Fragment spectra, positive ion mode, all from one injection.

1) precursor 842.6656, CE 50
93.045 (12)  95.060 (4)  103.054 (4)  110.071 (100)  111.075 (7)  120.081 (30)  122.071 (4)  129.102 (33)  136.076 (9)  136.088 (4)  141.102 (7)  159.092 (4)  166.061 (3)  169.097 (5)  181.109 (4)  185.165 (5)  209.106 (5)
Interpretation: By mass alone: 141.102 C7H13N2O+, 136.076 C8H10NO+, 129.102 C6H13N2O+, 120.081 C8H10N+, 110.071 C5H8N3+, 93.045 C5H5N2+. Possible markers: 120.081 (phenylalanine immonium), 110.071 (histidine immonium). The spectrum may be mixed. It comes off at 16.8 min.

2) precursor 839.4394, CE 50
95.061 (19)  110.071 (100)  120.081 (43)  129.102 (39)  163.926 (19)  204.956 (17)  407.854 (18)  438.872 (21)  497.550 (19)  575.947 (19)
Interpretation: By mass alone: 129.102 C6H13N2O+, 120.081 C8H10N+, 110.071 C5H8N3+. Possible markers: 120.081 (phenylalanine immonium), 110.071 (histidine immonium). The spectrum may be mixed. It comes off at 16.7 min.

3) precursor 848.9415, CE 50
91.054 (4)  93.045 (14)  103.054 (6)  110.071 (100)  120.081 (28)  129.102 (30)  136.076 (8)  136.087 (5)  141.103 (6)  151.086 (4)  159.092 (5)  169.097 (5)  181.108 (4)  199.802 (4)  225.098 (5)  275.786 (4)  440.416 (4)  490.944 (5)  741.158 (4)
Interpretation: By mass alone: 136.076 C8H10NO+, 129.102 C6H13N2O+, 120.081 C8H10N+, 110.071 C5H8N3+, 103.054 C8H7+, 93.045 C5H5N2+. Possible markers: 120.081 (phenylalanine immonium), 110.071 (histidine immonium). It comes off at 16.8 min.

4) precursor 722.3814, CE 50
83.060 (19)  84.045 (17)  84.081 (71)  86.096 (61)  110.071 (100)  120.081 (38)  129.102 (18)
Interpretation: By mass alone: 129.102 C6H13N2O+, 120.081 C8H10N+, 110.071 C5H8N3+, 86.096 C5H12N+, 84.081 C5H10N+, 84.045 C4H6NO+, 83.060 C4H7N2+. Possible markers: 120.081 (phenylalanine immonium), 110.071 (histidine immonium), 86.096 (leucine or isoleucine immonium). The spectrum may be mixed. It comes off at 16.8 min.

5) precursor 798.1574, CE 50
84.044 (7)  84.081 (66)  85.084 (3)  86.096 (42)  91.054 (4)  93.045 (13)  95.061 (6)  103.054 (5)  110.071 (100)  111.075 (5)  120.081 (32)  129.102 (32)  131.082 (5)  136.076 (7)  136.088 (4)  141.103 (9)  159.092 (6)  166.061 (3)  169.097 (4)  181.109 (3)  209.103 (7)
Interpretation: By mass alone: 136.076 C8H10NO+, 129.102 C6H13N2O+, 120.081 C8H10N+, 110.071 C5H8N3+, 95.061 C5H7N2+, 93.045 C5H5N2+, 86.096 C5H12N+, 84.081 C5H10N+, 84.044 C4H6NO+. Possible markers: 120.081 (phenylalanine immonium), 110.071 (histidine immonium), 86.096 (leucine or isoleucine immonium). The spectrum may be mixed. It comes off at 16.8 min.

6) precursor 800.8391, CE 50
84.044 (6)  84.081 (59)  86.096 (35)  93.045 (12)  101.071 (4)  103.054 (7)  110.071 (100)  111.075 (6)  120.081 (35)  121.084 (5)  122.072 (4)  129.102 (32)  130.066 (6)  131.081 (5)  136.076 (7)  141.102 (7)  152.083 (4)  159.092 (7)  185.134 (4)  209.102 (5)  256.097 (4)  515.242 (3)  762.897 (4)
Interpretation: By mass alone: 159.092 C10H11N2+, 141.102 C7H13N2O+, 136.076 C8H10NO+, 129.102 C6H13N2O+, 120.081 C8H10N+, 110.071 C5H8N3+, 103.054 C8H7+, 93.045 C5H5N2+, 86.096 C5H12N+, 84.081 C5H10N+, 84.044 C4H6NO+. Possible markers: 120.081 (phenylalanine immonium), 110.071 (histidine immonium), 86.096 (leucine or isoleucine immonium). The spectrum may be mixed. It comes off at 16.8 min.

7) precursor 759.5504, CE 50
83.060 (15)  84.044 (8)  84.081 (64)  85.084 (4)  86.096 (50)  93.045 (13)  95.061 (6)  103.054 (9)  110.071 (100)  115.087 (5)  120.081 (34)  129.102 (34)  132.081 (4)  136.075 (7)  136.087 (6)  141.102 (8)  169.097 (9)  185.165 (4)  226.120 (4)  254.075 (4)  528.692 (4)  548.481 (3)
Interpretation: By mass alone: 169.097 C8H13N2O2+, 141.102 C7H13N2O+, 136.087 C7H10N3+, 136.075 C8H10NO+, 129.102 C6H13N2O+, 120.081 C8H10N+, 115.087 C5H11N2O+, 110.071 C5H8N3+, 103.054 C8H7+, 95.061 C5H7N2+, 93.045 C5H5N2+, 86.096 C5H12N+, 84.081 C5H10N+, 84.044 C4H6NO+, 83.060 C4H7N2+. Possible markers: 120.081 (phenylalanine immonium), 110.071 (histidine immonium), 86.096 (leucine or isoleucine immonium). The spectrum may be mixed. It comes off at 16.8 min.

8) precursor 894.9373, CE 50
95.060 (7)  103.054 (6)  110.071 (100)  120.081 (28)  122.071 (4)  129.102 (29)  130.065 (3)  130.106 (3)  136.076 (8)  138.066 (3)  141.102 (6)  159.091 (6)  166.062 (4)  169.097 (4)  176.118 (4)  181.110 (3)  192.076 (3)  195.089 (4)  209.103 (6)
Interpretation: By mass alone: 159.091 C10H11N2+, 141.102 C7H13N2O+, 136.076 C8H10NO+, 129.102 C6H13N2O+, 120.081 C8H10N+, 110.071 C5H8N3+, 103.054 C8H7+, 95.060 C5H7N2+. Possible markers: 120.081 (phenylalanine immonium), 110.071 (histidine immonium). The spectrum may be mixed. It comes off at 16.7 min.

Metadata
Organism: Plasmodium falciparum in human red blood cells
MS platform: Thermo Orbitrap Exploris 240
This injection: time: 12 h; health: infected; material: red blood cells; treatment: vehicle (DMSO); strain: PfD7-GFP; chromatography: HILIC; Atlantis Premier BEH Z-HILIC (100 x 2.1mm, 1.7um)
Data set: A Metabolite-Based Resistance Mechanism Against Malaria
